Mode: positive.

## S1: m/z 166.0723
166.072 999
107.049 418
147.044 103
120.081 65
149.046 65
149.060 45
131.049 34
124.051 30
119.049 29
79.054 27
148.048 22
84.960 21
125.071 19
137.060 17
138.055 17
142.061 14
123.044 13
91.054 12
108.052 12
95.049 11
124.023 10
Best ion formula, uncertain: C6H8N5O+. Elutes at 1.0 min.

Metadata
Organism or sample type: Homo sapiens
Instrument: Q Exactive
Method: C18 positive ESI, Q Exactive
Clinical group: healthy
Material: urine
Extract: methanol
Title: Amerindians UrbanizationGradient
